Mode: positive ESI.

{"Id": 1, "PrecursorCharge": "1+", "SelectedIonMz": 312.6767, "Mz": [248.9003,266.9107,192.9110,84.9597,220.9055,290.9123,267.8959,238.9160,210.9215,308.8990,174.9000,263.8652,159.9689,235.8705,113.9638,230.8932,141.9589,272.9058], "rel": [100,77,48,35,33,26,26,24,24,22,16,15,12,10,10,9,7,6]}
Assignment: Likely inorganic or metal-containing ion. Confidence 0.80. Eluted at 7.8 min.

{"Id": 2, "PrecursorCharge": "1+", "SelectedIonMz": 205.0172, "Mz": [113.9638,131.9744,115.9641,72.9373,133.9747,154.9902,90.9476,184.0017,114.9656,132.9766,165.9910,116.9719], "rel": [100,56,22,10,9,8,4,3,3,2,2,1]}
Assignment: Likely inorganic or metal-containing ion. Confidence 0.80. Eluted at 7.8 min.

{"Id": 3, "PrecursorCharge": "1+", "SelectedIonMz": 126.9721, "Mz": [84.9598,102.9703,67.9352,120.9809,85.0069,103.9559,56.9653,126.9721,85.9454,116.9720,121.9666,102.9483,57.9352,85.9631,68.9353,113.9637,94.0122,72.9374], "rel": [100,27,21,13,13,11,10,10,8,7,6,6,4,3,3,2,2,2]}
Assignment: Likely inorganic or metal-containing ion. Confidence 0.80. Eluted at 7.8 min.

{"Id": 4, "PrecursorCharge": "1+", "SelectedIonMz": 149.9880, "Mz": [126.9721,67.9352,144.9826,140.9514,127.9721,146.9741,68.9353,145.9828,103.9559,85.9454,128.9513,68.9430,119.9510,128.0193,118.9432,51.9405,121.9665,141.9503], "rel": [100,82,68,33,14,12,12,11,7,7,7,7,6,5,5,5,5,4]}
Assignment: Likely inorganic or metal-containing ion. Confidence 0.80. Eluted at 7.9 min.

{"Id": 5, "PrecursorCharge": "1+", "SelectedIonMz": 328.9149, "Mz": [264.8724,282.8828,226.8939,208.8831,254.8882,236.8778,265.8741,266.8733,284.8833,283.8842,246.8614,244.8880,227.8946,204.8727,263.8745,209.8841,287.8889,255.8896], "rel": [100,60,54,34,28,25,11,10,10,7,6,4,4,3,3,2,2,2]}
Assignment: Likely inorganic or metal-containing ion. Confidence 0.80. Eluted at 7.9 min.

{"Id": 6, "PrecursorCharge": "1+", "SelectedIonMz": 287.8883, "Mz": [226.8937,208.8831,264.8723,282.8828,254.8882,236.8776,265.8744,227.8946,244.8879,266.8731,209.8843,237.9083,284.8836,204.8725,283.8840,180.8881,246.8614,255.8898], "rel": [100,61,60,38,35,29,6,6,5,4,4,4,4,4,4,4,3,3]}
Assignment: Likely inorganic or metal-containing ion. Confidence 0.80. Eluted at 7.9 min.

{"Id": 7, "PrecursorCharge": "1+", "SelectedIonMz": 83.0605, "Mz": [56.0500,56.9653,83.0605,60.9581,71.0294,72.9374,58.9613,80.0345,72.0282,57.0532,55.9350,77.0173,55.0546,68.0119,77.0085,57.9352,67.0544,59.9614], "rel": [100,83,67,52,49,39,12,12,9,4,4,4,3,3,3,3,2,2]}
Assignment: Ion formula C4H7N2+; adduct and structure open. A better scan would help confirm this. Much of the strong signal is not assigned to this ion. Eluted at 7.9 min.

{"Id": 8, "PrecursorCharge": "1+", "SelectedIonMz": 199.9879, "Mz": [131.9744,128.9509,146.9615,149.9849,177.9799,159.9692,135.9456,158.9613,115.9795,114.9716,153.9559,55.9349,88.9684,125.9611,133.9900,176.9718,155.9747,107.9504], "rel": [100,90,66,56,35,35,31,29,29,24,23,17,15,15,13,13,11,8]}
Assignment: Likely inorganic or metal-containing ion. Confidence 0.80. Eluted at 7.9 min.

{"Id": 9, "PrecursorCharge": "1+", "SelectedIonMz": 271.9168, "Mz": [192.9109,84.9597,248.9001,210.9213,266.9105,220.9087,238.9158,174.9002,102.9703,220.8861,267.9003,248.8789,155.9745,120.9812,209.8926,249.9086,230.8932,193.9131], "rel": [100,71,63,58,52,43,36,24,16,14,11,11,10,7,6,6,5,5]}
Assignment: Likely inorganic or metal-containing ion. Confidence 0.80. Eluted at 7.9 min.

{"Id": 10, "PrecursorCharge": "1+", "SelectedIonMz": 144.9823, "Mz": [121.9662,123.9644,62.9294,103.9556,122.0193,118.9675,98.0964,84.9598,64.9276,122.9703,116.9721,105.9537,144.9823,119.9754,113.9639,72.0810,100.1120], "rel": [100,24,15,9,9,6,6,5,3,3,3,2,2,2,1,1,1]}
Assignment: Likely inorganic or metal-containing ion. Confidence 0.80. Eluted at 7.9 min.

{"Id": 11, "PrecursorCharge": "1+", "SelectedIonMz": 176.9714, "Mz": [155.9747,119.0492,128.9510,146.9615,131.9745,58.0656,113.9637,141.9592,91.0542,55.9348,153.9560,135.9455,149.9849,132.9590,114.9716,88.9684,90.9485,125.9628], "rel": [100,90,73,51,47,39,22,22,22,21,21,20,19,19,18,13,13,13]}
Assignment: Likely inorganic or metal-containing ion. Confidence 0.80. Eluted at 7.9 min.

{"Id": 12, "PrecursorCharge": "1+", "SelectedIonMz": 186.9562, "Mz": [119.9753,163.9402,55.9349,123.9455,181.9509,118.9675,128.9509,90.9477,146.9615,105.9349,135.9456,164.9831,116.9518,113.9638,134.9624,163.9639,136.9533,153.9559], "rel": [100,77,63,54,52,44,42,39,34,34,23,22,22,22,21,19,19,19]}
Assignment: Likely inorganic or metal-containing ion. Confidence 0.80. Eluted at 7.9 min.

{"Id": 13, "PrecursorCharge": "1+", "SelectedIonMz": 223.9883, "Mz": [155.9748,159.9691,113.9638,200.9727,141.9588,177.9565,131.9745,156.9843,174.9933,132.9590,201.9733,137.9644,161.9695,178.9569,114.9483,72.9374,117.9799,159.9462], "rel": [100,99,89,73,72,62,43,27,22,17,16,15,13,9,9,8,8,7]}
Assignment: Likely inorganic or metal-containing ion. Confidence 0.80. Eluted at 7.9 min.

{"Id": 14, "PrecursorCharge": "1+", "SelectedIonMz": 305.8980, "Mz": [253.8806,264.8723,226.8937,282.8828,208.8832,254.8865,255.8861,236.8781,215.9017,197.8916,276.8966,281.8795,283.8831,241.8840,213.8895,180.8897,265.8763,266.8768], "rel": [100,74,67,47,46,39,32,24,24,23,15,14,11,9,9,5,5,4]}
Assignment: Likely inorganic or metal-containing ion. Confidence 0.80. Eluted at 8.0 min.

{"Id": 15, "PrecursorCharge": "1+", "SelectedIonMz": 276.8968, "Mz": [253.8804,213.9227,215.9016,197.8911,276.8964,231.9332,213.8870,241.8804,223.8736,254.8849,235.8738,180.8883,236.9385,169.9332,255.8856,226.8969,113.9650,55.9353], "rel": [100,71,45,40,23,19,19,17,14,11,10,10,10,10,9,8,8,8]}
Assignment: Likely inorganic or metal-containing ion. Confidence 0.80. Eluted at 8.0 min.

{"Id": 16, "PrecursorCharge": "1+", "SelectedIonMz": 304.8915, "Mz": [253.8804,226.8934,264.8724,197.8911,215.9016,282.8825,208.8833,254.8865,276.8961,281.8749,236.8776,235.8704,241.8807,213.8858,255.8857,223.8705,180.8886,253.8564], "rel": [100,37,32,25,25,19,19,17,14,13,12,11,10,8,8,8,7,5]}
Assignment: Likely inorganic or metal-containing ion. Confidence 0.80. Eluted at 8.0 min.

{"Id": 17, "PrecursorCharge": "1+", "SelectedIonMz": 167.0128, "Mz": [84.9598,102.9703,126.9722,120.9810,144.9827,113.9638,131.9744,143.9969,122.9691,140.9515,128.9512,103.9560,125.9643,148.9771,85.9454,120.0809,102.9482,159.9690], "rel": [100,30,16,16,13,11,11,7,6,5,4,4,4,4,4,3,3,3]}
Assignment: Likely inorganic or metal-containing ion. Confidence 0.80. Eluted at 8.0 min.

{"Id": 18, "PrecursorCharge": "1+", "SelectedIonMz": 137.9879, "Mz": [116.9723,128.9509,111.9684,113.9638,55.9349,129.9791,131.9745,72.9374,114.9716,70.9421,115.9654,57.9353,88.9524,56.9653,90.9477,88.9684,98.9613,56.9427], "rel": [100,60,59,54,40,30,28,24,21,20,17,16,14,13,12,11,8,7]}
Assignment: Likely inorganic or metal-containing ion. Confidence 0.80. Eluted at 8.0 min.

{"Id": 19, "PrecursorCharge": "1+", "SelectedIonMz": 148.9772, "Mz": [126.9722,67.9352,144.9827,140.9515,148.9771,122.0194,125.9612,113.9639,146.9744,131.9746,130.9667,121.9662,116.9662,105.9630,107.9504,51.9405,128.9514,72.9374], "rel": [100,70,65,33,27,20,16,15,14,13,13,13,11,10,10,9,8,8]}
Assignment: Likely inorganic or metal-containing ion. Confidence 0.80. Eluted at 8.0 min.

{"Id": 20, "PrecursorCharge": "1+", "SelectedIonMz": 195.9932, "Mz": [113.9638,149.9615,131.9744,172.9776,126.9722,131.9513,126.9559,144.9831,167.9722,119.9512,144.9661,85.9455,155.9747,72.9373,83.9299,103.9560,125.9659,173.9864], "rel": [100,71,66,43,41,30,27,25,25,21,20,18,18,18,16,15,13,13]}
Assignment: Likely inorganic or metal-containing ion. Confidence 0.80. Eluted at 8.0 min.

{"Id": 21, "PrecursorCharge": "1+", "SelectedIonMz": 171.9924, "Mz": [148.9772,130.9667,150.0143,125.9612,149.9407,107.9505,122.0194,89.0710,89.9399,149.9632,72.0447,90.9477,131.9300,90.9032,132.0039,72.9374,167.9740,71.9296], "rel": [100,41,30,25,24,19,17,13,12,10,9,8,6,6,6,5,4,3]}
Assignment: Likely inorganic or metal-containing ion. Confidence 0.80. Eluted at 8.1 min.

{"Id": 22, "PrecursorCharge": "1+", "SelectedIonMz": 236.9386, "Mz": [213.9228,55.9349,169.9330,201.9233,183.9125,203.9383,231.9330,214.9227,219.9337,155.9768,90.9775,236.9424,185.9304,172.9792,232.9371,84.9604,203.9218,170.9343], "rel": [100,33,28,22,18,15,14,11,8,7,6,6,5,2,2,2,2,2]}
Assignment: Likely inorganic or metal-containing ion. Confidence 0.80. Eluted at 8.1 min.

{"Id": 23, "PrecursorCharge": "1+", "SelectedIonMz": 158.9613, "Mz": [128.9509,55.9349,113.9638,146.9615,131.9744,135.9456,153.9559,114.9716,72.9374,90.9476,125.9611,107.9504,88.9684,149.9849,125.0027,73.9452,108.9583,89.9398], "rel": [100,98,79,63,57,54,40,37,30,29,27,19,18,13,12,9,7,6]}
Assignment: Likely inorganic or metal-containing ion. Confidence 0.80. Eluted at 8.1 min.

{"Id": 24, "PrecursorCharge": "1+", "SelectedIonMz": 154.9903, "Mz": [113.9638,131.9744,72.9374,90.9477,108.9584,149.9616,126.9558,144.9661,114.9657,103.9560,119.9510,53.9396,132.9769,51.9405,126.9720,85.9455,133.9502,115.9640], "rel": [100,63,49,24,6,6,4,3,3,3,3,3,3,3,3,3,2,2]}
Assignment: Likely inorganic or metal-containing ion. Confidence 0.80. Eluted at 8.1 min.

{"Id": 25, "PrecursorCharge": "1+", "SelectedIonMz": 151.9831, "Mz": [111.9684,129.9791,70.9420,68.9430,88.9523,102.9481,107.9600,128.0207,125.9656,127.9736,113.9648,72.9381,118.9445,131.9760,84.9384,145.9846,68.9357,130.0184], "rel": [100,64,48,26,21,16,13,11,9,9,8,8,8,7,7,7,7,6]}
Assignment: Likely inorganic or metal-containing ion. Confidence 0.80. Eluted at 8.1 min.

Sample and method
Sample origin: Mus musculus
Mass spectrometer: Q-Exactive
Preparation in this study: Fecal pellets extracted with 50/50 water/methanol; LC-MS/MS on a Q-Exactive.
Cage: 3
Medium: high-fat diet
Dose: 8 weeks
Genotype: LDLR knockout
Time: collection 3
Material: feces
Treatment: room air control
Setting: On counter
Latitude and longitude as deposited: 32.84 N, 117.26 W
Extract: 50/50 water/methanol
Dataset: Mouse Fecal Metabolites
